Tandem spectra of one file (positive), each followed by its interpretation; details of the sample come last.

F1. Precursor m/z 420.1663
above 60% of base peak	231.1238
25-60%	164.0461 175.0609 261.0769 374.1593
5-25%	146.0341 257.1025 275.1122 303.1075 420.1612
Likely formula C22H21N5O4 ([M+H]+, ion C22H22N5O4+). RT 4.9 min.
Fragment ions: 146.0341 C7H4N3O+; 164.0461 C7H6N3O2+; 175.0609 C8H7N4O+; 231.1238 C12H15N4O+; 257.1025 C13H13N4O2+; 261.0769 C15H9N4O+; 275.1122 C13H15N4O3+; 303.1075 C14H15N4O4+; 374.1593 C21H20N5O2+ loss of CH2O2

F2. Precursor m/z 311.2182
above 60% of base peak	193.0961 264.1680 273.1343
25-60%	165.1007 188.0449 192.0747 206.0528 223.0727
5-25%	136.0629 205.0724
Composition C16H32NaO4+; not identified further. Another ion of the same compound would help confirm this. Some main peaks are unassigned, so the spectrum may be mixed. RT 4.9 min.

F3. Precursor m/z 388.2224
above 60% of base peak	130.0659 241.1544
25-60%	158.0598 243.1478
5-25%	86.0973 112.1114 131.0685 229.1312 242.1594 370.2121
Tentative composition C21H30N3O4+. This scan alone may not settle the call. RT 5.0 min.
Fragment ions: 86.0973 C5H12N+; 112.1114 C7H14N+; 130.0659 C9H8N+; 158.0598 C10H8NO+; 241.1544 C12H21N2O3+; 243.1478 C15H19N2O+; 370.2121 C21H28N3O3+ loss of H2O

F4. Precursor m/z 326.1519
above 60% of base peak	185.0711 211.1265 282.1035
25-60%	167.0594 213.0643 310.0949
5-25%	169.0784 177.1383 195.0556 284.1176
Likely formula C18H19N3O3 ([M+H]+, ion C18H20N3O3+). This scan alone may not settle the call. RT 5.1 min.
Fragment ions: 167.0594 C11H7N2+; 185.0711 C11H9N2O+; 195.0556 C12H7N2O+; 213.0643 C12H9N2O2+

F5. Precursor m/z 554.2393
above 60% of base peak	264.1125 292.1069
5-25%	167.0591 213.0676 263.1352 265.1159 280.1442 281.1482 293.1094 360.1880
Tentative composition C31H32N5O5+. RT 5.1 min.
Fragment ions: 167.0591 C11H7N2+; 263.1352 C9H19N4O5+; 264.1125 C16H14N3O+; 280.1442 C17H18N3O+; 281.1482 C14H21N2O4+

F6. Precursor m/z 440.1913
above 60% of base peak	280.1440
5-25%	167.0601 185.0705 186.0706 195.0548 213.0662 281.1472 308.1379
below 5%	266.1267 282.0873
Likely formula C22H25N5O5 ([M+H]+, ion C22H26N5O5+). RT 5.1 min.
Fragment ions: 167.0601 C11H7N2+; 185.0705 C11H9N2O+; 195.0548 C12H7N2O+; 213.0662 C12H9N2O2+; 280.1440 C17H18N3O+
Possible structures for C22H25N5O5 [M+H]+ (probability): CC(C)CC(NC(=O)c1cc2c(cn1)[nH]c1ccccc12)C(=O)NC(CC(N)=O)C(=O)O (in silico), p=0.18; other, p=0.82

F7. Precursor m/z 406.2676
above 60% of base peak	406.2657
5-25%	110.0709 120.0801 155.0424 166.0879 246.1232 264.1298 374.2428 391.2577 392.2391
Mass differences fit CH4O to 374.2428. Formula: undetermined. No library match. RT 5.1 min.

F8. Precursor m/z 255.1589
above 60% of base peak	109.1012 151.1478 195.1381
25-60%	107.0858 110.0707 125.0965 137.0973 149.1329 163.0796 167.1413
Mass differences fit C2H4O2 to 195.1381, C6H10O4 to 109.1012. Formula: undetermined. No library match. RT 5.2 min.

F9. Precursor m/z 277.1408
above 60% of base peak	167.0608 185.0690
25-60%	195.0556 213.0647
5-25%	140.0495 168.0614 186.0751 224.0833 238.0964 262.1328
Tentative composition C14H22NaO4+. Another ion of the same compound would help confirm this. Some main peaks are unassigned, so the spectrum may be mixed. RT 5.2 min.

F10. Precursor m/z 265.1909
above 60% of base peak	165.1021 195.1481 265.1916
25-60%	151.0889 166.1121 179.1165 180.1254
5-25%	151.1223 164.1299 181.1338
Tentative composition C15H25N2O2+. RT 5.2 min.
Fragment ions: 151.1223 C9H15N2+; 165.1021 C9H13N2O+; 179.1165 C10H15N2O+ loss of C5H10O; 181.1338 C10H17N2O+ loss of C5H8O; 195.1481 C11H19N2O+ loss of C4H6O; 265.1916 C15H25N2O2+ (precursor)

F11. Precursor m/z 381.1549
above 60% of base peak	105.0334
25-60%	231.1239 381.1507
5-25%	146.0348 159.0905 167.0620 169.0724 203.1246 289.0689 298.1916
Formula: undetermined. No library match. RT 5.2 min.

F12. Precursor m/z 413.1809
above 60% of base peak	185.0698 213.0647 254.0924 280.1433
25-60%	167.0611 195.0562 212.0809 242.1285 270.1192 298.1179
Likely formula C21H24N4O5 ([M+H]+, ion C21H25N4O5+). This scan alone may not settle the call. RT 5.2 min.
Fragment ions: 167.0611 C11H7N2+; 185.0698 C11H9N2O+; 195.0562 C12H7N2O+; 212.0809 C12H10N3O+; 213.0647 C12H9N2O2+; 242.1285 C14H16N3O+; 254.0924 C14H12N3O2+; 280.1433 C17H18N3O+; 298.1179 C16H16N3O3+

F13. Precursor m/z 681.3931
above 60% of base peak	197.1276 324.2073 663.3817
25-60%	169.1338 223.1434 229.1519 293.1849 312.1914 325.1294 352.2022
Mass differences fit H2O to 663.3817. Formula: undetermined. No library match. RT 5.2 min.

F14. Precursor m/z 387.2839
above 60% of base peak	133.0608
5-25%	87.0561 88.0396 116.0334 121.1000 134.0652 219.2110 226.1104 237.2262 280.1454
Tentative composition C20H39N2O5+. Class: Carboxylic acids and derivatives. RT 5.3 min.
Fragment ions: 87.0561 C3H7N2O+; 88.0396 C3H6NO2+; 116.0334 C4H6NO3+; 121.1000 C9H13+; 133.0608 C4H9N2O3+; 219.2110 C16H27+

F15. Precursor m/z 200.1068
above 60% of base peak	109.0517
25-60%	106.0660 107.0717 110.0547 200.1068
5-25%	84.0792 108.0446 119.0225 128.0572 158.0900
Likely formula C13H13NO ([M+H]+, ion C13H14NO+). RT 5.3 min.
Fragment ions: 84.0792 C5H10N+; 106.0660 C7H8N+ loss of C6H6O; 108.0446 C6H6NO+ loss of C7H8; 200.1068 C13H14NO+ (precursor)

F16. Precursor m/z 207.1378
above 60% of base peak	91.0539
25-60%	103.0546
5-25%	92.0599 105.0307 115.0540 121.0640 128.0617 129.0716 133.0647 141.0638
Likely formula C13H18O2 ([M+H]+, ion C13H19O2+). RT 5.3 min.
Fragment ions: 91.0539 C7H7+; 103.0546 C8H7+; 121.0640 C8H9O+ loss of C5H10O; 129.0716 C10H9+ loss of C3H10O2; 133.0647 C9H9O+ loss of C4H10O
Possible structures for C13H18O2 [M+H]+ (probability): 2,4,6-Trimethyl-4-phenyl-1,3-dioxane, CC1CC(C)(c2ccccc2)OC(C)O1, p=0.09; 2,4,5-trimethyl-4-phenyl-1,3-dioxane, CC1OCC(C)C(C)(c2ccccc2)O1, p=0.04; other, p=0.87

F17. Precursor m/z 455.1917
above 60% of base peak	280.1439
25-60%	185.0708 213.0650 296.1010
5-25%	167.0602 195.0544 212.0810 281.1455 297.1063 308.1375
Tentative composition C23H27N4O6+. RT 5.3 min.
Fragment ions: 167.0602 C11H7N2+; 185.0708 C11H9N2O+; 195.0544 C12H7N2O+; 212.0810 C12H10N3O+; 213.0650 C12H9N2O2+; 280.1439 C17H18N3O+; 296.1010 C16H14N3O3+; 308.1375 C18H18N3O2+

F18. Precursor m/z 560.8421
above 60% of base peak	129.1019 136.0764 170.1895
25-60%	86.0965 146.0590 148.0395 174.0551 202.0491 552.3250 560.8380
By mass alone: 170.1895 C11H24N+, 86.0965 C5H12N+. Formula: undetermined. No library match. RT 5.4 min.

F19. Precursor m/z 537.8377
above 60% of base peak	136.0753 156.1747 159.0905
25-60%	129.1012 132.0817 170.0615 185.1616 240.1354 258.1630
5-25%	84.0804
By mass alone: 156.1747 C10H22N+, 84.0804 C5H10N+. Formula: undetermined. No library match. RT 5.4 min.

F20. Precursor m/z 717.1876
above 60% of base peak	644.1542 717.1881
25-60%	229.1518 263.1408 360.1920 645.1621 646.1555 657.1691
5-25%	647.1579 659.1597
Mass differences fit C2H4O2 to 657.1691. Formula: undetermined. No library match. RT 5.5 min.

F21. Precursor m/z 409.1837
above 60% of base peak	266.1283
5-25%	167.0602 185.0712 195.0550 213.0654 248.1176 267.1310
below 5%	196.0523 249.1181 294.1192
[M+H]+ of C22H24N4O4; a weak lead is CC(C)C(NC(=O)c1cc2c(cn1)[nH]c1ccccc12)C(=O)N1CCCC1C(=O)O or something close to it. RT 5.5 min.
Fragment ions: 167.0602 C11H7N2+; 185.0712 C11H9N2O+; 195.0550 C12H7N2O+; 213.0654 C12H9N2O2+; 248.1176 C16H14N3+; 266.1283 C16H16N3O+
Possible structures for C22H24N4O4 [M+H]+ (probability): CC(C)C(NC(=O)c1cc2c(cn1)[nH]c1ccccc12)C(=O)N1CCCC1C(=O)O, p=0.63; other, p=0.37

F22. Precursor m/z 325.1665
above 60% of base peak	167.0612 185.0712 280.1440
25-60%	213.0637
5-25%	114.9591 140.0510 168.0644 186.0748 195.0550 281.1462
Likely formula C18H20N4O2 ([M+H]+, ion C18H21N4O2+). This scan alone may not settle the call. RT 5.5 min.
Fragment ions: 140.0510 C10H6N+; 167.0612 C11H7N2+; 185.0712 C11H9N2O+; 195.0550 C12H7N2O+; 213.0637 C12H9N2O2+; 280.1440 C17H18N3O+ loss of CH3NO

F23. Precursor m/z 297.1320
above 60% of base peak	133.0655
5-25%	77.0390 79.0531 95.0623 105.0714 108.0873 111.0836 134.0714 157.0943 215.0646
By mass alone: 95.0623 C5H7N2+. Formula: undetermined. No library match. RT 5.6 min.

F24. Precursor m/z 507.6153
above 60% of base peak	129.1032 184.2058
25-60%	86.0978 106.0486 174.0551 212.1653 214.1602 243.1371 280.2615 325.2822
By mass alone: 106.0486 C3H8NO3+, 86.0978 C5H12N+. Formula: undetermined. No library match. RT 5.6 min.

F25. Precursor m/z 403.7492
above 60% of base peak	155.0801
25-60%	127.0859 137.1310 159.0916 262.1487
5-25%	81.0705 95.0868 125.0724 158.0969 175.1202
By mass alone: 95.0868 C7H11+, 81.0705 C6H9+. Formula: undetermined. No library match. RT 5.7 min.

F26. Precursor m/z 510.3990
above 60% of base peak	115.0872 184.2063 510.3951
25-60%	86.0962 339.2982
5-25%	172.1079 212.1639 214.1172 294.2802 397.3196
By mass alone: 115.0872 C5H11N2O+, 86.0962 C5H12N+. Formula: undetermined. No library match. RT 5.7 min.

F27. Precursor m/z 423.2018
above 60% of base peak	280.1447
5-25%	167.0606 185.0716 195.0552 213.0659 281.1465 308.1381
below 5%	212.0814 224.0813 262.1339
[M+H]+ of C23H26N4O4; a weak lead is CC(C)CC(NC(=O)c1cc2c(cn1)[nH]c1ccccc12)C(=O)N1CCCC1C(=O)O or something close to it. Class: Carboxylic acids and derivatives. RT 5.8 min.
Fragment ions: 167.0606 C11H7N2+; 185.0716 C11H9N2O+; 195.0552 C12H7N2O+; 213.0659 C12H9N2O2+; 280.1447 C17H18N3O+; 308.1381 C18H18N3O2+
Possible structures for C23H26N4O4 [M+H]+ (probability): CC(C)CC(NC(=O)c1cc2c(cn1)[nH]c1ccccc12)C(=O)N1CCCC1C(=O)O, p=0.67; CCC(C)C(NC(=O)c1cc2c(cn1)[nH]c1ccccc12)C(=O)N1CCCC1C(=O)O, p=0.06; other, p=0.27

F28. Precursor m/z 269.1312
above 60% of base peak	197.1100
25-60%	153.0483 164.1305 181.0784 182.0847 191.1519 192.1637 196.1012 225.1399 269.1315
Mass differences fit CO2 to 225.1399. Formula candidates: C13H21N2O2S+ 0.15. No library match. RT 5.8 min.

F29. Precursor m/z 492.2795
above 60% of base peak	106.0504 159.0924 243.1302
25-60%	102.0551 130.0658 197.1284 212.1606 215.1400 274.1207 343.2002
By mass alone: 102.0551 C4H8NO2+. Formula: undetermined. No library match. RT 6.0 min.

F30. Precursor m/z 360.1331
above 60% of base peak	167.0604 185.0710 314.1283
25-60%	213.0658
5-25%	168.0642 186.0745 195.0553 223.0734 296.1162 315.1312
[M+H]+ of C21H17N3O3, probably O=C(NC(Cc1ccccc1)C(=O)O)c1nccc2c1[nH]c1ccccc12. Class: Carboxylic acids and derivatives. RT 6.0 min.
Fragment ions: 167.0604 C11H7N2+ from *c1nccc2c1[nH]c1ccccc12; 185.0710 C11H9N2O+; 195.0553 C12H7N2O+ from *C(=O)c1nccc2c1[nH]c1ccccc12; 213.0658 C12H9N2O2+; 296.1162 C20H14N3+ loss of CH2O2 + H2O; 314.1283 C20H16N3O+ loss of CH2O2
Possible structures for C21H17N3O3 [M+H]+ (probability): O=C(NC(Cc1ccccc1)C(=O)O)c1nccc2c1[nH]c1ccccc12, p=0.73; O=C(NC(Cc1ccccc1)C(=O)O)c1cc2c(cn1)[nH]c1ccccc12, p=0.06; other, p=0.21

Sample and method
Source given for the study: environmental samples
Acquired on: maXis
Study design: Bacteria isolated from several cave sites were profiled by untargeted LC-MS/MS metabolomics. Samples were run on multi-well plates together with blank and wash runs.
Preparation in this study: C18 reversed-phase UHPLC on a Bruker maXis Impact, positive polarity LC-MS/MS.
Material: bacterial isolate
Setting: cave
Dataset: Cave Bacteria Metabolic Profiling
Tags: Cave Bacteria
MassIVE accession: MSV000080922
